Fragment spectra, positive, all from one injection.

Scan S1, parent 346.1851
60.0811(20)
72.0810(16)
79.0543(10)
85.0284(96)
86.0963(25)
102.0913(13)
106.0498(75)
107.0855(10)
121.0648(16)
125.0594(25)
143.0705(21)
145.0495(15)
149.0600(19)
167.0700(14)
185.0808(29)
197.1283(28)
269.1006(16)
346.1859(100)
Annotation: Ion formula probably C16H28NO7+. Confidence 0.58. Retention 1.1 min.
Peaks:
  m/z 346.1859 C16H28NO7+ (precursor)
  m/z 185.0808 C9H13O4+
  m/z 167.0700 C9H11O3+
  m/z 149.0600 C9H9O2+
  m/z 145.0495 C6H9O4+
  m/z 143.0705 C7H11O3+
  m/z 125.0594 C7H9O2+
  m/z 121.0648 C8H9O+
  m/z 107.0855 C8H11+
  m/z 106.0498 C3H8NO3+
  m/z 102.0913 C5H12NO+
  m/z 86.0963 C5H12N+
  m/z 85.0284 C4H5O2+
  m/z 79.0543 C6H7+
  m/z 72.0810 C4H10N+
  m/z 60.0811 C3H10N+

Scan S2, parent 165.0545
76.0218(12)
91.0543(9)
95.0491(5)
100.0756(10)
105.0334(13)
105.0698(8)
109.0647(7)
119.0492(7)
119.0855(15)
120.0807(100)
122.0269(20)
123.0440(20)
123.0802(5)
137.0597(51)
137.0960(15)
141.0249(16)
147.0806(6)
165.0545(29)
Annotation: Mass differences fit CO to 137.0597, C2H2O to 123.0440, C2H4O2 to 105.0334. Low-mass fragments fit 137.0597 C8H9O2+, 123.0440 C7H7O2+, 109.0647 C7H9O+, 105.0698 C8H9+, 100.0756 C5H10NO+, 95.0491 C6H7O+, 91.0543 C7H7+. Retention 1.1 min.

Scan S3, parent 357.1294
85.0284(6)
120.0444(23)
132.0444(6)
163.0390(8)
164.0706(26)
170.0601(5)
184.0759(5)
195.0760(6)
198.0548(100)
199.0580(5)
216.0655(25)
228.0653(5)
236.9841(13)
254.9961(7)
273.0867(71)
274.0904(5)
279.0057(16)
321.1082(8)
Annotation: Probably not a sample metabolite as such: calcium adduct ion, CaC11H27NO9+. Confidence 0.52. Retention 1.1 min.

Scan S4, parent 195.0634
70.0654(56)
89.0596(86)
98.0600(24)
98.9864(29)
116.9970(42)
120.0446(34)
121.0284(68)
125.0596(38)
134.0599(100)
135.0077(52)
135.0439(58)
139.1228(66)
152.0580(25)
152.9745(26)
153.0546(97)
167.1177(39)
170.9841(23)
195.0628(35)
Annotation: Mass differences fit HNCO to 152.0580. Low-mass fragments fit 153.0546 C8H9O3+, 125.0596 C7H9O2+, 89.0596 C4H9O2+. Retention 1.1 min.

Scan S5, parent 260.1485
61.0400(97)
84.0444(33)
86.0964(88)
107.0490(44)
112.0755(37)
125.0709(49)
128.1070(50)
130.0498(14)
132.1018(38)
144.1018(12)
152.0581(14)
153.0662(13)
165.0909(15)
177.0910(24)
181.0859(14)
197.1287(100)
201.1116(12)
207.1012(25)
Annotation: C12H22NO5+; most likely C12H21NO5 as [M+H]+. No structure assigned. A better scan would help confirm this. Confidence 0.75. Retention 1.1 min.
Peaks:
  m/z 207.1012 C12H15O3+
  m/z 201.1116 C10H17O4+
  m/z 181.0859 C10H13O3+
  m/z 177.0910 C11H13O2+
  m/z 165.0909 C10H13O2+
  m/z 144.1018 C7H14NO2+
  m/z 132.1018 C6H14NO2+
  m/z 130.0498 C5H8NO3+
  m/z 128.1070 C7H14NO+
  m/z 112.0755 C6H10NO+
  m/z 107.0490 C7H7O+
  m/z 86.0964 C5H12N+
  m/z 84.0444 C4H6NO+

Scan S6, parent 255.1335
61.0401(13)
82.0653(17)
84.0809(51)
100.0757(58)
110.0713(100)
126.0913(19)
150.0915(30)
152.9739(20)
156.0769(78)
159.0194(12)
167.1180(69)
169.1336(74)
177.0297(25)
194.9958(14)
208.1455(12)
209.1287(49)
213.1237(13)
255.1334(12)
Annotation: C12H19N2O4+; most likely C12H18N2O4 as [M+H]+. No structure assigned. Likely class: Carboxylic acids and derivatives. Confidence 0.80. Retention 1.1 min.
Candidates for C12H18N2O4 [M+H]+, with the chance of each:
  10% CC#CC(=O)NCCCCC(NC(C)=O)C(=O)O (in silico)
  7% 2-acetamido-6-(5-oxo-2H-pyrrol-1-yl)hexanoic acid, CC(=O)NC(CCCCN1CC=CC1=O)C(=O)O
  83% none of these
Peaks:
  m/z 255.1334 C12H19N2O4+ (precursor)
  m/z 213.1237 C10H17N2O3+
  m/z 209.1287 C11H17N2O2+
  m/z 169.1336 C9H17N2O+
  m/z 167.1180 C9H15N2O+
  m/z 150.0915 C9H12NO+
  m/z 126.0913 C7H12NO+
  m/z 100.0757 C5H10NO+
  m/z 84.0809 C5H10N+
  m/z 82.0653 C5H8N+

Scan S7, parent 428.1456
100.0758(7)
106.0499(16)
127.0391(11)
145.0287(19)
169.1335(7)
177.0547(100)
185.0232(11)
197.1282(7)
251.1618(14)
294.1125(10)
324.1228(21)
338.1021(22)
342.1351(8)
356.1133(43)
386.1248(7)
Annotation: Low-mass fragments fit 169.1335 C9H17N2O+, 127.0391 C6H7O3+, 106.0499 C3H8NO3+, 100.0758 C5H10NO+. Retention 1.1 min.

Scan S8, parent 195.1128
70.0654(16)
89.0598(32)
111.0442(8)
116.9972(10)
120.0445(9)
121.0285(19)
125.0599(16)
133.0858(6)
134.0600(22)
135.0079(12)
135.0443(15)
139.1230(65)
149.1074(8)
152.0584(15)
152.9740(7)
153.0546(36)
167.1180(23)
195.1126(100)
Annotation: C10H15N2O2+; most likely C10H14N2O2 as [M+H]+. No structure assigned. Confidence 0.74. Retention 1.1 min.
Candidates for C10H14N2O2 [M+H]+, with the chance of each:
  11% O=C1C2CCCN2C(=O)C2CCCN12
  89% none of these
Peaks:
  m/z 195.1126 C10H15N2O2+ (precursor)
  m/z 167.1180 C9H15N2O+
  m/z 152.0584 C7H8N2O2+•
  m/z 149.1074 C9H13N2+
  m/z 139.1230 C8H15N2+
  m/z 135.0443 C8H7O2+
  m/z 134.0600 C8H8NO+
  m/z 125.0599 C7H9O2+
  m/z 121.0285 C7H5O2+
  m/z 120.0445 C7H6NO+
  m/z 111.0442 C6H7O2+
  m/z 70.0654 C4H8N+

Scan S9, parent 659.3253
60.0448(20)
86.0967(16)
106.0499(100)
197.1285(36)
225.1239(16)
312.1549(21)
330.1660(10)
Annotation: Ion formula probably C28H47N6O12+. Confidence 0.89. Retention 1.1 min.
Candidates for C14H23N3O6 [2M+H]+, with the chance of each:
  20% CC(C)CC(NC(=O)C1CCC(=O)N1)C(=O)NC(CO)C(=O)O (in silico)
  80% none of these
Peaks:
  m/z 330.1660 C14H24N3O6+
  m/z 312.1549 C14H22N3O5+
  m/z 225.1239 C11H17N2O3+
  m/z 197.1285 C10H17N2O2+
  m/z 106.0499 C3H8NO3+
  m/z 86.0967 C5H12N+
  m/z 60.0448 C2H6NO+

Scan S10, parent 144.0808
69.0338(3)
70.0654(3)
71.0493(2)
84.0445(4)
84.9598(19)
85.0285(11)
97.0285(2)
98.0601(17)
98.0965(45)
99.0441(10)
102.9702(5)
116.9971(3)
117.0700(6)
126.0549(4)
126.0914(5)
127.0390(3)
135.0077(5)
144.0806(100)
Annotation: Ion formula probably C10H10N+. Retention 1.1 min.

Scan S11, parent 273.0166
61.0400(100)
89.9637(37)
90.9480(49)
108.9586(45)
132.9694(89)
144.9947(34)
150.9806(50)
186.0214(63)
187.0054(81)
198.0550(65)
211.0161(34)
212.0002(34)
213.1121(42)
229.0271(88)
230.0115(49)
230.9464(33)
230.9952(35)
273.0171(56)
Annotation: Probably not a sample metabolite as such: iron adduct ion, FeC8H13N2O5+. Confidence 0.85. Retention 1.2 min.

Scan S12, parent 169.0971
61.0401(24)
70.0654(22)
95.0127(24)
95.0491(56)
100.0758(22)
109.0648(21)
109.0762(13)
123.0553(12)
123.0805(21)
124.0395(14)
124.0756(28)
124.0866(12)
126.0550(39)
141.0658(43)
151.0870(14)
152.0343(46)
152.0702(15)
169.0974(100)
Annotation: C8H13N2O2+; most likely C8H12N2O2 as [M+H]+. No structure assigned. Confidence 0.80. Retention 1.2 min.
Peaks:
  m/z 169.0974 C8H13N2O2+ (precursor)
  m/z 152.0702 C8H10NO2+
  m/z 151.0870 C8H11N2O+
  m/z 141.0658 C6H9N2O2+
  m/z 126.0550 C6H8NO2+
  m/z 124.0756 C7H10NO+
  m/z 124.0395 C6H6NO2+
  m/z 123.0553 C6H7N2O+
  m/z 109.0762 C6H9N2+
  m/z 109.0648 C7H9O+
  m/z 100.0758 C5H10NO+
  m/z 95.0491 C6H7O+
  m/z 95.0127 C5H3O2+
  m/z 70.0654 C4H8N+

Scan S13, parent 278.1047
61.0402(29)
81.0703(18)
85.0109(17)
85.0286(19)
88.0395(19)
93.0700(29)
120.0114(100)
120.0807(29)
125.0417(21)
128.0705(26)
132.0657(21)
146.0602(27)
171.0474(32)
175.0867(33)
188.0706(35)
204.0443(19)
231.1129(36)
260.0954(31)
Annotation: Ion formula probably C11H20NO5S+. Confidence 0.61. Retention 1.2 min.
Peaks:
  m/z 260.0954 C11H18NO4S+
  m/z 188.0706 C11H10NO2+
  m/z 171.0474 C8H11O2S+
  m/z 146.0602 C9H8NO+
  m/z 132.0657 C5H10NO3+
  m/z 128.0705 C6H10NO2+
  m/z 125.0417 C7H9S+
  m/z 120.0807 C8H10N+
  m/z 120.0114 C3H6NO2S+
  m/z 93.0700 C7H9+
  m/z 88.0395 C3H6NO2+
  m/z 85.0286 C4H5O2+
  m/z 85.0109 C4H5S+
  m/z 81.0703 C6H9+

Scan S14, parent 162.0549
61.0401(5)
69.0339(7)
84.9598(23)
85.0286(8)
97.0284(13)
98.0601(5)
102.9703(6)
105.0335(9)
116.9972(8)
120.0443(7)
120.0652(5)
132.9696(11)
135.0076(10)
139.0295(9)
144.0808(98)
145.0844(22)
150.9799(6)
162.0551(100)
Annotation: Ion formula C9H8NO2+; adduct and structure open. A better scan would help confirm this. Much of the strong signal is not assigned to this ion. Retention 1.2 min.

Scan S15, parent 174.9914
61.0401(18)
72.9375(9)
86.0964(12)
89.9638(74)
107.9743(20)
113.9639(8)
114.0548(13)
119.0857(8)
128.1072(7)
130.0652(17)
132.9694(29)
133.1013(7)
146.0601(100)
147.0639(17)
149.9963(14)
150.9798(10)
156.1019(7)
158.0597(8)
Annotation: Likely inorganic or metal-containing ion. A better scan would help confirm this. Confidence 0.78. Retention 1.2 min.

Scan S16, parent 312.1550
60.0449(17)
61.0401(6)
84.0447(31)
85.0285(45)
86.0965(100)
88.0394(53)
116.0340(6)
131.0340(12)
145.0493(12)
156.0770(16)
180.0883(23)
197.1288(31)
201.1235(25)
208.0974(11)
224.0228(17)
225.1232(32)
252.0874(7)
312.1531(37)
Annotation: Ion formula probably C14H22N3O5+. This ion alone may not settle the call. Confidence 0.75. Retention 1.2 min.
Peaks:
  m/z 312.1531 C14H22N3O5+ (precursor)
  m/z 252.0874 C12H14NO5+
  m/z 225.1232 C11H17N2O3+
  m/z 208.0974 C11H14NO3+
  m/z 201.1235 C9H17N2O3+
  m/z 197.1288 C10H17N2O2+
  m/z 156.0770 C6H10N3O2+
  m/z 145.0493 C6H9O4+
  m/z 131.0340 C5H7O4+
  m/z 116.0340 C4H6NO3+
  m/z 88.0394 C3H6NO2+
  m/z 86.0965 C5H12N+
  m/z 85.0285 C4H5O2+
  m/z 84.0447 C4H6NO+
  m/z 60.0449 C2H6NO+

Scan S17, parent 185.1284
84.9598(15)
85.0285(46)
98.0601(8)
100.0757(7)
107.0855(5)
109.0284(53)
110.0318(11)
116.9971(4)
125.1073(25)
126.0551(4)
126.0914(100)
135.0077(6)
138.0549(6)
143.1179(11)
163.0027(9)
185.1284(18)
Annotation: [M+H]+ of C9H16N2O2; a weak lead is N-[3-(2-oxopyrrolidin-1-yl)propyl]acetamide, CC(=O)NCCCN1CCCC1=O or something close to it. Confidence 0.50. Retention 1.2 min.
Candidates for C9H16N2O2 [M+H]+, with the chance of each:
  48% N-[3-(2-oxopyrrolidin-1-yl)propyl]acetamide, CC(=O)NCCCN1CCCC1=O
  52% none of these
Peaks:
  m/z 185.1284 C9H17N2O2+ (precursor)
  m/z 143.1179 C7H15N2O+
  m/z 126.0914 C7H12NO+
  m/z 126.0551 C6H8NO2+
  m/z 125.1073 C7H13N2+
  m/z 107.0855 C8H11+
  m/z 100.0757 C5H10NO+
  m/z 98.0601 C5H8NO+
  m/z 85.0285 C4H5O2+

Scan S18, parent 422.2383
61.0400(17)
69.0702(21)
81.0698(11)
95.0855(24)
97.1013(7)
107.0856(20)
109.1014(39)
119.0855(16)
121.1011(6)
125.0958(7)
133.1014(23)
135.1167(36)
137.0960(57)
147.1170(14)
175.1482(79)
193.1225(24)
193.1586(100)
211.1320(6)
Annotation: C19H36NO9+; most likely C19H32O9 as [M+NH4]+. No structure assigned. Confidence 0.82. Retention 1.2 min.
Peaks:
  m/z 211.1320 C12H19O3+
  m/z 193.1586 C13H21O+
  m/z 193.1225 C12H17O2+
  m/z 175.1482 C13H19+
  m/z 147.1170 C11H15+
  m/z 137.0960 C9H13O+
  m/z 135.1167 C10H15+
  m/z 133.1014 C10H13+
  m/z 125.0958 C8H13O+
  m/z 121.1011 C9H13+
  m/z 119.0855 C9H11+
  m/z 109.1014 C8H13+
  m/z 107.0856 C8H11+
  m/z 97.1013 C7H13+
  m/z 95.0855 C7H11+
  m/z 81.0698 C6H9+
  m/z 69.0702 C5H9+

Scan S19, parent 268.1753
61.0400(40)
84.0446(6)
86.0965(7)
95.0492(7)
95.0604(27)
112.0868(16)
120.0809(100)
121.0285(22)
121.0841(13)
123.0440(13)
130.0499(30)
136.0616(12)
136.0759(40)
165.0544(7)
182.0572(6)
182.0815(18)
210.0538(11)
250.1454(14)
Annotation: Low-mass fragments fit 136.0616 C5H6N5+, 112.0868 C5H10N3+, 95.0604 C5H7N2+, 86.0965 C5H12N+. Retention 1.2 min.

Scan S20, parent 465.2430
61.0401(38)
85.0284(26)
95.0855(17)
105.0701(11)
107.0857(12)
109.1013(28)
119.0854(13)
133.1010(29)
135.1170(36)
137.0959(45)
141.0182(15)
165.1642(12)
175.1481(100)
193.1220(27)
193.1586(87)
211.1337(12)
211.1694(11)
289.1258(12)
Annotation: Ranked ion formulas (unconfirmed): C20H37N2O10+ 0.22. Low-mass fragments fit 165.1642 C12H21+, 141.0182 C6H5O4+, 137.0959 C9H13O+, 135.1170 C10H15+, 133.1010 C10H13+, 119.0854 C9H11+, 109.1013 C8H13+, 107.0857 C8H11+, 105.0701 C8H9+, 95.0855 C7H11+, 85.0284 C4H5O2+. Retention 1.2 min.

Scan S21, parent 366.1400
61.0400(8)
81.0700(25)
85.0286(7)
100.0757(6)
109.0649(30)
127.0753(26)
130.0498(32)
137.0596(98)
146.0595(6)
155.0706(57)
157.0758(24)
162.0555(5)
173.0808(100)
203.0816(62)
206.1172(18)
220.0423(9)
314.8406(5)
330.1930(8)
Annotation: Ion formula probably C14H24NO10+. Confidence 0.77. Retention 1.2 min.
Peaks:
  m/z 206.1172 C12H16NO2+
  m/z 173.0808 C8H13O4+
  m/z 162.0555 C9H8NO2+
  m/z 155.0706 C8H11O3+
  m/z 137.0596 C8H9O2+
  m/z 127.0753 C7H11O2+
  m/z 109.0649 C7H9O+
  m/z 85.0286 C4H5O2+
  m/z 81.0700 C6H9+

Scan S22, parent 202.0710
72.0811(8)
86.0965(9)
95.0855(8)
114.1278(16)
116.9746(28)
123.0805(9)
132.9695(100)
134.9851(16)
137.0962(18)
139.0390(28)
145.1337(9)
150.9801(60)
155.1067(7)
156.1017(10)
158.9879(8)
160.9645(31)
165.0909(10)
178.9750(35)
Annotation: Ion formula C8H12NO5+; adduct and structure open. This ion alone may not settle the call. Much of the strong signal is not assigned to this ion. Retention 1.2 min.

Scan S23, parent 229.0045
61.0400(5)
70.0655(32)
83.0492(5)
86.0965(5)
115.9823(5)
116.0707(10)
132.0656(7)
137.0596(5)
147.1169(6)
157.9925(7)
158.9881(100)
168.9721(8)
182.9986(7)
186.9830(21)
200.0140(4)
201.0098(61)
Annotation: Mass differences fit CO to 201.0098. Retention 1.2 min.

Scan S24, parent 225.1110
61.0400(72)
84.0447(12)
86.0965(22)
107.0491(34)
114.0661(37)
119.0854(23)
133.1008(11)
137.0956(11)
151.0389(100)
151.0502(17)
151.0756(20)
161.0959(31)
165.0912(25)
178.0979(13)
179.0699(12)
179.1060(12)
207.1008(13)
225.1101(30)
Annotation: Mass differences fit H2O to 207.1008, CH2O2 to 179.1060, C2H4O2 to 165.0912, CH2O2 + H2O to 161.0959. Low-mass fragments fit 165.0912 C10H13O2+, 151.0756 C9H11O2+, 137.0956 C9H13O+, 133.1008 C10H13+, 119.0854 C9H11+, 114.0661 C4H8N3O+, 107.0491 C7H7O+, 86.0965 C5H12N+. Retention 1.2 min.

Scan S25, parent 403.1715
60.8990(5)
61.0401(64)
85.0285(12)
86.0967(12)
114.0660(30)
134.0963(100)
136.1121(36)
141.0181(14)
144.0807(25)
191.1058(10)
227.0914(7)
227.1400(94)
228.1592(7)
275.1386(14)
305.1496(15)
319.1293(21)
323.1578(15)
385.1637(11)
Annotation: Mass differences fit C6H8O6 to 227.1400. Low-mass fragments fit 144.0807 C10H10N+, 141.0181 C6H5O4+, 136.1121 C9H14N+, 134.0963 C9H12N+, 114.0660 C4H8N3O+, 86.0967 C5H12N+, 85.0285 C4H5O2+. Retention 1.2 min.

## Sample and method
Organism or sample type: Homo sapiens
Instrument: Q Exactive
Study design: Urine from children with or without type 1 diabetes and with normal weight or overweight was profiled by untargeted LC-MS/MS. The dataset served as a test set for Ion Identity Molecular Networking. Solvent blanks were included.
This injection: material: urine; method: C18 RP-UHPLC, positive mode, Q Exactive
Data set: IIN - Seed Urine Data
MassIVE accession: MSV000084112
